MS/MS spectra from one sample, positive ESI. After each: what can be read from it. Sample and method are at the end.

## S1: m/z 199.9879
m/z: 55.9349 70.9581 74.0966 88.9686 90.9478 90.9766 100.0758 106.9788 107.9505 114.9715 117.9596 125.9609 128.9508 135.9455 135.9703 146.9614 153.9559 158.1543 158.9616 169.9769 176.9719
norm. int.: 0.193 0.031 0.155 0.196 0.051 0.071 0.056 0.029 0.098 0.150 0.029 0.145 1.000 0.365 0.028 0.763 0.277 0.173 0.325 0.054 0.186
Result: Likely inorganic or metal-containing ion. RT 7.2 min.

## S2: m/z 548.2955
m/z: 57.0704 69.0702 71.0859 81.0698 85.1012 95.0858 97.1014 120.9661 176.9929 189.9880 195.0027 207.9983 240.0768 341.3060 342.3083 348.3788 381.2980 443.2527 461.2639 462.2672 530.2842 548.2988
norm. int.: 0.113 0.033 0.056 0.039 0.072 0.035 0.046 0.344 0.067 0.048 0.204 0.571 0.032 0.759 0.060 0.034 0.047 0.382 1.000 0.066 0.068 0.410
annotation: [C4H9+] - [C5H11+] - [C6H13+] - [C7H13+] - [C3H7NaO5P+] [C3H6NNaO5P+] [C3H9NaO6P+] [C3H8NNaO6P+] - [C21H41O3+] - - [C21H42NaO4+ (loss of C3H6NO5P)] [C21H41NaO6P+ (loss of C3H7NO3)] [C21H43NaO7P+ (loss of C3H5NO2)] - [C24H46NNaO8P+ (loss of H2O)] [C24H48NNaO9P+ (precursor)]
Result: A weak lead: LPS 18:0, C24H48NO9P, [M+Na]+. RT 7.2 min.

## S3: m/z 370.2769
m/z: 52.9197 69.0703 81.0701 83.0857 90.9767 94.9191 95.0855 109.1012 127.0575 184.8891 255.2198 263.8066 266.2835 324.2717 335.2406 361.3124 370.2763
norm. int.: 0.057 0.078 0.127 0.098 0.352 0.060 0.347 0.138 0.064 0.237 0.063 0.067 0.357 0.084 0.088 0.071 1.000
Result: Neutral losses: H2O + NH3 to 335.2406, CH2O2 to 324.2717. Small ions: 109.1012 C8H13+, 95.0855 C7H11+, 83.0857 C6H11+, 81.0701 C6H9+, 69.0703 C5H9+. No formula scored well. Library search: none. RT 7.3 min.

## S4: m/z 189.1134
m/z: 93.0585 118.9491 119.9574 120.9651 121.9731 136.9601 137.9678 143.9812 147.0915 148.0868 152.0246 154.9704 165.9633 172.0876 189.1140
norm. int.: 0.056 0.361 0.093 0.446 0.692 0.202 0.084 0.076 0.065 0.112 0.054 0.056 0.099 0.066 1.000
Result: Likely inorganic or metal-containing ion. RT 7.3 min.

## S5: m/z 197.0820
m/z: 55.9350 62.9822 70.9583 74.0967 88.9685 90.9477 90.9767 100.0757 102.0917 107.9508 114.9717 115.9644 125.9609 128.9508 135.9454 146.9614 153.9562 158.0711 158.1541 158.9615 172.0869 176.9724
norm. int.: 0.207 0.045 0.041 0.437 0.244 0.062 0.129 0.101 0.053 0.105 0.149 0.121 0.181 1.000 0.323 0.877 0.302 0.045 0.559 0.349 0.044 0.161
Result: Likely inorganic or metal-containing ion. This scan alone may not settle the call. RT 7.3 min.

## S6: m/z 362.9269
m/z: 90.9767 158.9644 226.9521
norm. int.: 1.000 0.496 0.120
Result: Reads as salt cluster ion (C5H5O10Na6+). RT 7.2 min.

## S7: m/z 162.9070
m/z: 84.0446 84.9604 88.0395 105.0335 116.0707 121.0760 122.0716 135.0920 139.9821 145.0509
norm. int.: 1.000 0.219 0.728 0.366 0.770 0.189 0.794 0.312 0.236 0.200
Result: No formula scored well. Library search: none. RT 7.3 min.

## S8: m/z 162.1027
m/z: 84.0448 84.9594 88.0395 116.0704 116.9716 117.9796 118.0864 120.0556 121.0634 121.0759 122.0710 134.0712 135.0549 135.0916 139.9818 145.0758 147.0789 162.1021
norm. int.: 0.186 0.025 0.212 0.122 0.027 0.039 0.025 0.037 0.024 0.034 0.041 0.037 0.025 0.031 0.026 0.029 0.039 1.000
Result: Tentative composition C9H12N3+. This scan alone may not settle the call. RT 7.2 min.
